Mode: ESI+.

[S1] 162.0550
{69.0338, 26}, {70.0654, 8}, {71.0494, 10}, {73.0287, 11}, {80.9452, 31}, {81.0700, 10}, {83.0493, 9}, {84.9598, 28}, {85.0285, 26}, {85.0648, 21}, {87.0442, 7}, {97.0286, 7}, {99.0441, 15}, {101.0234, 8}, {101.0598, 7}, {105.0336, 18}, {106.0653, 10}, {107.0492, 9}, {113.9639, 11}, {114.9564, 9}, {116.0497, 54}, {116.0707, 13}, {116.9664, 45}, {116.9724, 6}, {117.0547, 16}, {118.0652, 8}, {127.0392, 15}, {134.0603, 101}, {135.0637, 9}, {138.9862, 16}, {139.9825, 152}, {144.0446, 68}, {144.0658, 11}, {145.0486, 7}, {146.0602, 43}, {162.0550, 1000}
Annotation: Ion C9H8NO2+, likely [M+H]+ of C9H7NO2; structure open. Retention time: 0.5 min.

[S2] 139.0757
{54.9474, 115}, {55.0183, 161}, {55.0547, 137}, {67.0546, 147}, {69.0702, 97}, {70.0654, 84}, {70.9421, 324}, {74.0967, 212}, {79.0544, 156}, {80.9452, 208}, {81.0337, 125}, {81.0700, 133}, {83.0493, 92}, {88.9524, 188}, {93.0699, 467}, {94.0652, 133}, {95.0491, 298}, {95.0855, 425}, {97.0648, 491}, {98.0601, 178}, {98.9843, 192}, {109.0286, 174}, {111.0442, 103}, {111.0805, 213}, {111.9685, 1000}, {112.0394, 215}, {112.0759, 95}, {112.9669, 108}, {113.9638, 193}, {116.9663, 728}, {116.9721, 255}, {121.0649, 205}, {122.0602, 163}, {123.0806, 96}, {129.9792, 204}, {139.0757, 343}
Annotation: Ion formula C8H11O2+; adduct and structure open. This scan alone may not settle the call. Retention time: 0.5 min.

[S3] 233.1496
{56.0500, 89} <C3H6N+ loss of C7H15NO4>, {58.0655, 40} <C3H8N+ loss of C7H13NO4>, {74.0603, 1000} <C3H8NO+ loss of C7H13NO3>, {75.0636, 34}, {84.0445, 30}, {86.0965, 231} <C5H12N+ loss of C5H9NO4>, {99.0441, 16}, {101.0710, 47} <C4H9N2O+ loss of C6H12O3>, {111.0440, 11}, {113.9638, 36}, {131.9745, 11}, {132.1022, 335} <C6H14NO2+ loss of C4H7NO2>, {133.1055, 18}, {142.1230, 22}, {143.1183, 20}, {153.0910, 12}, {155.0704, 18}, {169.1338, 30}, {170.9142, 15}, {187.1445, 275} <C9H19N2O2+ loss of CH2O2>, {188.0379, 12}, {188.0920, 10}, {188.1479, 27}, {188.9248, 22}, {193.9304, 106}, {199.0967, 16}, {211.9409, 52}, {215.1391, 55} <C10H19N2O3+ loss of H2O>, {233.1496, 150} <precursor>
Annotation: Ion C10H21N2O4+, likely [M+H]+ of C10H20N2O4; structure open. Confidence 0.97. Retention time: 0.5 min.
Structure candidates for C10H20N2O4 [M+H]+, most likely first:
- Threonylleucine, CC(C)CC(NC(=O)C(N)C(C)O)C(=O)O 30%
- Thr-Ile, CCC(C)C(NC(=O)C(N)C(C)O)C(=O)O 10%
- none of these 60%

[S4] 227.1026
{69.0703, 65} <C5H9+ loss of C5H6N2O4>, {70.0654, 1000} <C4H8N+ loss of C6H7NO4>, {71.0495, 66} <C4H7O+ loss of C6H8N2O3>, {71.0688, 70}, {84.0445, 624} <C4H6NO+ loss of C6H9NO3>, {84.0809, 350} <C5H10N+ loss of C5H5NO4>, {86.0603, 73} <C4H8NO+ loss of C6H7NO3>, {86.0966, 75} <C5H12N+ loss of C5H3NO4>, {95.0857, 60} <C7H11+ loss of C3H4N2O4>, {98.0602, 83} <C5H8NO+ loss of C5H7NO3>, {112.0758, 94} <C6H10NO+ loss of C4H5NO3>, {113.0824, 64}, {113.9640, 73}, {116.0707, 816} <C5H10NO2+ loss of C5H5NO2>, {137.0603, 85} <C8H9O2+ loss of C2H6N2O2>, {139.0394, 95} <C7H7O3+ loss of C3H8N2O>, {139.0756, 82} <C8H11O2+ loss of C2H4N2O2>, {149.0601, 94} <C9H9O2+ loss of CH6N2O2>, {151.0757, 64} <C9H11O2+ loss of CH4N2O2>, {163.9402, 69}, {165.0546, 75} <C9H9O3+ loss of CH6N2O>, {166.0868, 71} <C9H12NO2+ loss of CH3NO2>, {167.0704, 75} <C9H11O3+ loss of CH4N2O>, {181.0498, 192} <C9H9O4+ loss of CH6N2>, {181.0972, 469} <C9H13N2O2+ loss of CH2O2>, {181.1335, 202}, {182.0819, 76} <C9H12NO3+ loss of CH3NO>, {191.1184, 99}, {204.9695, 68}, {208.1333, 72}, {209.0921, 580} <C10H13N2O3+ loss of H2O>, {209.1285, 185}, {210.0767, 66} <C10H12NO4+ loss of NH3>, {210.0960, 82}, {210.1131, 81}, {227.1031, 269} <precursor>
Annotation: Tentatively Cyclo(Pro-Glu), O=C(O)CCC1NC(=O)C2CCCN2C1=O or a related isomer (C10H14N2O4, [M+H]+). Confidence 0.68. Retention time: 0.6 min.
Structure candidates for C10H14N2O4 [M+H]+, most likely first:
- Cyclo(Pro-Glu), O=C(O)CCC1NC(=O)C2CCCN2C1=O 68%
- none of these 32%

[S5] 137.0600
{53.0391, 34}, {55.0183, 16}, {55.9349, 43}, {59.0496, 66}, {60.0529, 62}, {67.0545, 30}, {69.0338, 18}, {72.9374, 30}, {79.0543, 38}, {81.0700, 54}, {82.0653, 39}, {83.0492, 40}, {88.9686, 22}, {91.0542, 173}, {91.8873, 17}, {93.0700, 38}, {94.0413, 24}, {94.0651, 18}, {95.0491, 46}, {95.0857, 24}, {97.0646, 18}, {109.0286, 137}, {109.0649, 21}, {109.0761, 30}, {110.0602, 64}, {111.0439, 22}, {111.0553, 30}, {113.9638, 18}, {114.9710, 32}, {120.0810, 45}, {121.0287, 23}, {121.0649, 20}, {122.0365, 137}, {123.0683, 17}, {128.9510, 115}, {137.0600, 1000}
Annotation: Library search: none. No confident formula. Precursor loses C2H4 to 109.0286, C2H2O to 95.0491, CO2 to 93.0700, CH2O2 to 91.0542. Low-mass fragments fit 121.0649 C8H9O+, 111.0439 C6H7O2+, 109.0649 C7H9O+, 109.0286 C6H5O2+, 97.0646 C6H9O+, 95.0491 C6H7O+, 93.0700 C7H9+, 91.0542 C7H7+, 83.0492 C5H7O+, 81.0700 C6H9+, 79.0543 C6H7+, 69.0338 C4H5O+, 67.0545 C5H7+, 59.0496 C3H7O+, 55.0183 C3H3O+, 53.0391 C4H5+. Retention time: 0.6 min.

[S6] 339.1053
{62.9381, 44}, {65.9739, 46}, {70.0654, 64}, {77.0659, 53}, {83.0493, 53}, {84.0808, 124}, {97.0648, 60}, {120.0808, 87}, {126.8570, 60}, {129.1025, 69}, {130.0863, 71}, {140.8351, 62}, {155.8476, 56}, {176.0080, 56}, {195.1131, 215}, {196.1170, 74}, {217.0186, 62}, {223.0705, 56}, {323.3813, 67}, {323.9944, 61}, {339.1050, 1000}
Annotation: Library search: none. No confident formula. Low-mass fragments fit 130.0863 C6H12NO2+, 129.1025 C6H13N2O+, 120.0808 C8H10N+, 97.0648 C6H9O+, 84.0808 C5H10N+, 83.0493 C5H7O+, 70.0654 C4H8N+. Retention time: 0.6 min.

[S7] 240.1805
{70.0654, 63}, {83.0605, 114}, {84.0809, 129}, {89.0597, 693} <C4H9O2+ loss of C6H17NO3>, {95.0492, 70} <C6H7O+ loss of C4H19NO4>, {98.0601, 51}, {99.0441, 56} <C5H7O2+ loss of C5H19NO3>, {101.0598, 50} <C5H9O2+ loss of C5H17NO3>, {108.0807, 73}, {110.0603, 53}, {114.0664, 77}, {126.0917, 48}, {128.0321, 68}, {133.0862, 325}, {134.0968, 111}, {140.0345, 162}, {142.9482, 63}, {152.0708, 114}, {164.0705, 51}, {170.9139, 51}, {176.0709, 56}, {188.9246, 114}, {193.9306, 171}, {194.0676, 101}, {194.0817, 66}, {195.1232, 1000} <C8H19O5+ loss of C2H7N>, {196.1264, 94}, {197.1287, 55}, {205.0976, 59}, {210.1239, 86}, {211.9410, 79}, {222.0763, 47}, {222.1125, 131}, {223.0588, 55}, {223.1440, 69}, {224.0904, 49}
Annotation: [M+NH4]+ of C10H22O5; best candidate, uncertain: 3,6,9,12-Tetraoxatetradecan-1-ol, CCOCCOCCOCCOCCO. Confidence 0.53. Retention time: 0.6 min.
Structure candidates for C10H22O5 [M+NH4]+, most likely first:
- 3,6,9,12-Tetraoxatetradecan-1-ol, CCOCCOCCOCCOCCO 53%
- none of these 47%

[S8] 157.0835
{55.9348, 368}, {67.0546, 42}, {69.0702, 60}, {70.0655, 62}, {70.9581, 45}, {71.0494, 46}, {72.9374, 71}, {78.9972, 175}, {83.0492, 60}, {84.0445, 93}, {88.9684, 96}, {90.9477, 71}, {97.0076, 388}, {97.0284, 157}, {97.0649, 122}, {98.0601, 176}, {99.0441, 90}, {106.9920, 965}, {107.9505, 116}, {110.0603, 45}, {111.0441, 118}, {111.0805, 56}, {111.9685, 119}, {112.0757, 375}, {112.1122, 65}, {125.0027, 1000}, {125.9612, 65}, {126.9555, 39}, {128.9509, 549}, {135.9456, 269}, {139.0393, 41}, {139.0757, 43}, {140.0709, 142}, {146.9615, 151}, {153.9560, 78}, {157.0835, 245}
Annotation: Best ion formula, uncertain: C6H14NaO3+. This scan alone may not settle the call. Much of the strong signal is not assigned to this ion. Retention time: 0.6 min.

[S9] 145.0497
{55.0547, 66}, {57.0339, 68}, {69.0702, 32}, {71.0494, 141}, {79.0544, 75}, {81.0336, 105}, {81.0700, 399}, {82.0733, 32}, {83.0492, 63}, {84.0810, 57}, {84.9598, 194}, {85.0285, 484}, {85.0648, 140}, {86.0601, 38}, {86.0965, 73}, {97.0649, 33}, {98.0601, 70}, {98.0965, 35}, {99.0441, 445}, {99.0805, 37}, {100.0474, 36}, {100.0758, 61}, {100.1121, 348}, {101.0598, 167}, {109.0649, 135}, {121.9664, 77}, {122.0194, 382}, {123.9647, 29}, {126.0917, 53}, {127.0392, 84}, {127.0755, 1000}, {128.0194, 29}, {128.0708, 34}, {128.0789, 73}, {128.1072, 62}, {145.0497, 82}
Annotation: Best ion formula, uncertain: C6H9O4+. Much of the strong signal is not assigned to this ion. Retention time: 0.6 min.

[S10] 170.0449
{55.0547, 30}, {69.0338, 24}, {70.0655, 58} <C4H8N+ loss of C3O4>, {72.0447, 48} <C3H6NO+ loss of C4H2O3>, {79.0544, 29}, {81.0700, 47}, {84.0445, 23}, {86.0964, 44}, {89.0709, 70}, {89.9399, 31}, {93.0699, 25}, {95.0128, 1000} <C5H3O2+ loss of C2H5NO2>, {95.0491, 71} <C6H7O+ loss of CHNO3>, {96.0162, 78}, {96.0808, 24}, {97.0649, 35}, {100.1121, 299}, {107.9504, 27}, {109.0648, 91}, {111.0440, 54} <C6H7O2+ loss of CHNO2>, {111.0806, 113}, {113.0597, 41}, {123.0806, 31}, {124.0396, 430} <C6H6NO2+ loss of CH2O2>, {124.0759, 128}, {125.0429, 33}, {125.0600, 82}, {129.1023, 52}, {130.9667, 126}, {139.0394, 37}, {142.0865, 43}, {148.9772, 145}, {152.0343, 50} <C7H6NO3+ loss of H2O>, {152.0706, 33}, {153.0910, 117}, {170.0447, 24} <precursor>
Annotation: Likely N-(2-furoyl)glycine, O=C(O)CNC(=O)c1ccco1 or a close isomer (C7H7NO4, [M+H]+). Confidence 0.74. Retention time: 0.6 min.
Structure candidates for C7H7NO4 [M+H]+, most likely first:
- N-(2-furoyl)glycine, O=C(O)CNC(=O)c1ccco1 47%
- none of these 53%

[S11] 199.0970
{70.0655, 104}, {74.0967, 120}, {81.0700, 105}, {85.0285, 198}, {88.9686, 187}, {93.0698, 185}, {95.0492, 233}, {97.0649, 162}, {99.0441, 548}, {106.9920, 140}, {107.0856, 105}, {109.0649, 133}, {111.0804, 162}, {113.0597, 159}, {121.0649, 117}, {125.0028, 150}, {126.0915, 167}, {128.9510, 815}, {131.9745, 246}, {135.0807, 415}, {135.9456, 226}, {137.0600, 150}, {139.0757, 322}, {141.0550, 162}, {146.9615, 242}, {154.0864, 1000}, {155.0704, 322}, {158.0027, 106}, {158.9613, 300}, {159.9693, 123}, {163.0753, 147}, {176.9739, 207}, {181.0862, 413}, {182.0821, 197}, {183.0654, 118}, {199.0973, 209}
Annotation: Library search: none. No confident formula. Precursor loses H2O to 181.0862, 2 H2O to 163.0753, C2H4O2 to 139.0757, CH2O2 + H2O to 135.0807. Low-mass fragments fit 155.0704 C8H11O3+, 154.0864 C8H12NO2+, 141.0550 C7H9O3+, 139.0757 C8H11O2+, 137.0600 C8H9O2+, 135.0807 C9H11O+, 126.0915 C7H12NO+, 121.0649 C8H9O+, 113.0597 C6H9O2+, 111.0804 C7H11O+, 109.0649 C7H9O+, 107.0856 C8H11+, 99.0441 C5H7O2+, 97.0649 C6H9O+, 95.0492 C6H7O+, 93.0698 C7H9+, 85.0285 C4H5O2+, 81.0700 C6H9+, 70.0655 C4H8N+. Retention time: 0.6 min.

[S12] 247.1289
{56.0500, 170} <C3H6N+ loss of C7H13NO5>, {61.0111, 63}, {68.0302, 58}, {69.0702, 86} <C5H9+ loss of C5H10N2O5>, {72.0810, 65} <C4H10N+ loss of C6H9NO5>, {84.0809, 141} <C5H10N+ loss of C5H9NO5>, {86.0965, 1000} <C5H12N+ loss of C5H7NO5>, {87.1000, 69}, {88.0394, 638} <C3H6NO2+ loss of C7H13NO3>, {97.0648, 76} <C6H9O+ loss of C4H10N2O4>, {98.0240, 69} <C4H4NO2+ loss of C6H15NO3>, {104.0529, 498}, {109.0651, 86} <C7H9O+ loss of C3H10N2O4>, {110.0239, 127} <C5H4NO2+ loss of C5H15NO3>, {114.0915, 73} <C6H12NO+ loss of C4H7NO4>, {116.0709, 237} <C5H10NO2+ loss of C5H9NO3>, {121.1014, 81} <C9H13+ loss of CH6N2O5>, {124.0873, 197}, {125.0238, 57} <C6H5O3+ loss of C4H14N2O2>, {132.0296, 59} <C4H6NO4+ loss of C6H13NO>, {132.1022, 993} <C6H14NO2+ loss of C4H5NO3>, {133.1054, 71}, {141.1028, 264} <C7H13N2O+ loss of C3H6O4>, {151.0756, 62} <C9H11O2+ loss of CH8N2O3>, {156.1022, 108} <C8H14NO2+ loss of C2H5NO3>, {166.0864, 395} <C9H12NO2+ loss of CH7NO3>, {167.1069, 91}, {183.1133, 148} <C9H15N2O2+ loss of CH2O2 + H2O>, {184.0429, 75}, {187.1080, 261} <C8H15N2O3+ loss of C2H4O2>, {201.1240, 764} <C9H17N2O3+ loss of CH2O2>, {212.0921, 374} <C10H14NO4+ loss of H2O + NH3>, {224.9276, 276}, {229.1187, 68} <C10H17N2O4+ loss of H2O>, {230.0483, 112}, {247.1290, 155} <precursor>
Annotation: Ion C10H19N2O5+, likely [M+H]+ of C10H18N2O5; structure open. Confidence 0.95. Retention time: 0.7 min.
Structure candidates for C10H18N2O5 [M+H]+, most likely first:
- aspartylleucine, CC(C)CC(NC(=O)C(N)CC(=O)O)C(=O)O 30%
- Asp-Ile, CCC(C)C(NC(=O)C(N)CC(=O)O)C(=O)O 23%
- none of these 47%

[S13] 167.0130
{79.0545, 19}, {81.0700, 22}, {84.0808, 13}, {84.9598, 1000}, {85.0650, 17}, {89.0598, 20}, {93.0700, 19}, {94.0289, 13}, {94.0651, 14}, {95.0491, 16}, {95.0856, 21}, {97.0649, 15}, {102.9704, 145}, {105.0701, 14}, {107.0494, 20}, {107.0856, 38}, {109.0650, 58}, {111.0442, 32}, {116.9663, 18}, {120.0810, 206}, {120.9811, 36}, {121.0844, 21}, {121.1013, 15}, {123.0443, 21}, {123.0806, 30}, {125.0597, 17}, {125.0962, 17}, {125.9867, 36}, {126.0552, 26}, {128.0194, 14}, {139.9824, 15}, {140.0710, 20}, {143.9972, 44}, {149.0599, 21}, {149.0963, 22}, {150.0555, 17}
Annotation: Reads as calcium adduct ion (CaC5H7N2O2+). Confidence 0.54. Retention time: 0.7 min.

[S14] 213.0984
{55.0547, 41} <C4H7+ loss of C4H6N4O3>, {70.0654, 91} <C4H8N+ loss of C4H5N3O3>, {72.0811, 56} <C4H10N+ loss of C4H3N3O3>, {84.0445, 52} <C4H6NO+ loss of C4H7N3O2>, {84.0808, 51} <C5H10N+ loss of C3H3N3O3>, {86.0964, 49} <C5H12N+ loss of C3HN3O3>, {88.0758, 209} <C4H10NO+ loss of C4H3N3O2>, {89.0420, 44}, {95.0492, 63} <C6H7O+ loss of C2H6N4O2>, {95.0854, 51}, {97.0285, 54} <C5H5O2+ loss of C3H8N4O>, {97.0761, 48} <C5H9N2+ loss of C3H4N2O3>, {107.0857, 94}, {109.0650, 90}, {113.0822, 60} <C4H9N4+ loss of C4H4O3>, {123.0808, 42}, {123.0917, 50} <C7H11N2+ loss of CH2N2O3>, {125.0714, 44} <C6H9N2O+ loss of C2H4N2O2>, {135.0922, 83}, {149.0600, 50}, {149.1077, 71}, {151.0390, 51}, {151.0757, 47}, {155.0704, 51}, {167.0706, 71}, {168.0657, 108}, {169.0498, 66}, {169.0605, 45} <C7H9N2O3+ loss of CH4N2>, {170.0800, 535} <C6H10N4O2+•>, {177.1024, 113}, {185.1037, 1000} <C7H13N4O2+ loss of CO>, {186.1071, 56}, {195.0654, 46}, {195.1133, 104}, {196.0972, 109}, {213.0997, 50} <precursor>
Annotation: Ion C8H13N4O3+, likely [M+H]+ of C8H12N4O3; structure open. This scan alone may not settle the call. Confidence 0.91. Retention time: 0.7 min.
Structure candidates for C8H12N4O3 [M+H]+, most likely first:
- CN(C=O)c1c(N)n(C)c(=O)n(C)c1=O 44%
- none of these 56%

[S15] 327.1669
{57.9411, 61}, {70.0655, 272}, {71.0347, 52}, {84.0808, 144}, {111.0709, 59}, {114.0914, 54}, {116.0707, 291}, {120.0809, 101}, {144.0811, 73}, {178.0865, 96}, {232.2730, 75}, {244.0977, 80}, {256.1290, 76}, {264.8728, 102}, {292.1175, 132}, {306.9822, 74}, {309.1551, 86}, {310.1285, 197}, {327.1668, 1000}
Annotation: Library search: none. Formula candidates: C14H23N4O5+ 0.35. Low-mass fragments fit 144.0811 C10H10N+, 120.0809 C8H10N+, 116.0707 C5H10NO2+, 114.0914 C6H12NO+, 84.0808 C5H10N+, 70.0655 C4H8N+. Retention time: 0.7 min.

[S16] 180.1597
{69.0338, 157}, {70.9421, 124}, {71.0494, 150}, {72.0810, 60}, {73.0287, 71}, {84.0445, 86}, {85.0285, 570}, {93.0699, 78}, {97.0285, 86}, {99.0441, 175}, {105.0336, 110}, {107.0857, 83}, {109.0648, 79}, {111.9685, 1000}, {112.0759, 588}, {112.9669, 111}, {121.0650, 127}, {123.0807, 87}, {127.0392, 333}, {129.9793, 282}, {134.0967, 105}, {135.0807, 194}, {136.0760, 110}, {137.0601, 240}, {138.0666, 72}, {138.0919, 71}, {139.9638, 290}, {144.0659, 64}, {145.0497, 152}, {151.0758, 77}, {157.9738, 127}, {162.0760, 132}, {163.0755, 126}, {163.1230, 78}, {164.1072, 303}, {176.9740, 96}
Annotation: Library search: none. No confident formula. Retention time: 0.7 min.
